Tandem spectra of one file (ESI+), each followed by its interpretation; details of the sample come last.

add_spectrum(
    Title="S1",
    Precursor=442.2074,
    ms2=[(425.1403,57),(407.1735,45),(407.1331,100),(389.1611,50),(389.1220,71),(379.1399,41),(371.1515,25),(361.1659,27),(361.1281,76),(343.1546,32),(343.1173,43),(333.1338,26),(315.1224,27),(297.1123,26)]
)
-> Likely formula C21H28O9 ([M+NH4]+, ion C21H32NO9+). tR 4.2 min.
Peaks: 297.1123 C18H17O4+ | 315.1224 C18H19O5+ | 333.1338 C18H21O6+ | 343.1173 C19H19O6+ (C2H13NO3 lost) | 343.1546 C20H23O5+ (CH9NO4 lost) | 361.1281 C19H21O7+ (C2H11NO2 lost) | 361.1659 C20H25O6+ (CH7NO3 lost) | 379.1399 C19H23O8+ (C2H9NO lost)

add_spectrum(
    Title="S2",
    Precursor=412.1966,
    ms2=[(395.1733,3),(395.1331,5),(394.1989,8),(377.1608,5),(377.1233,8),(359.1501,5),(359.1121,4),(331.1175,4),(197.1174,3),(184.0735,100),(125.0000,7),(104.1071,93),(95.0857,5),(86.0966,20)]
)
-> Formula candidates: C20H30NO8+ (75% of fragment height). If C20H30NO8+: main product ions: 377.1608 C20H25O7+, 359.1501 C20H23O6+, 331.1175 C18H19O6+, 95.0857 C7H11+. tR 4.2 min.

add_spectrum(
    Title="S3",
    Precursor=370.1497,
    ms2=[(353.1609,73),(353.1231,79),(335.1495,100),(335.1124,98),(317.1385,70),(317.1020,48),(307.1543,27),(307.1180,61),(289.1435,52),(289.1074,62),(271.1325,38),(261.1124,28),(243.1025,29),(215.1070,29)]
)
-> Likely formula C17H20O8 ([M+NH4]+, ion C17H24NO8+). tR 4.2 min.
Peaks: 215.1070 C14H15O2+ | 243.1025 C15H15O3+ | 261.1124 C15H17O4+ | 289.1074 C16H17O5+ (CH7NO3 lost) | 307.1180 C16H19O6+ (CH5NO2 lost) | 317.1020 C17H17O6+ (2 H2O + NH3 lost) | 335.1124 C17H19O7+ (H2O + NH3 lost) | 353.1231 C17H21O8+ (NH3 lost)

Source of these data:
Source given for the study: Ocean Environmental Samples
MS platform: Q Exactive
Study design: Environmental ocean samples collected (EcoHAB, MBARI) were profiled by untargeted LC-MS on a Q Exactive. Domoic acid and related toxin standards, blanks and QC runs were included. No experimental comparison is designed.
Sample metadata: method: Q Exactive
Study: 220420 EcoHABMBARI0421 EnvMetabOrbi
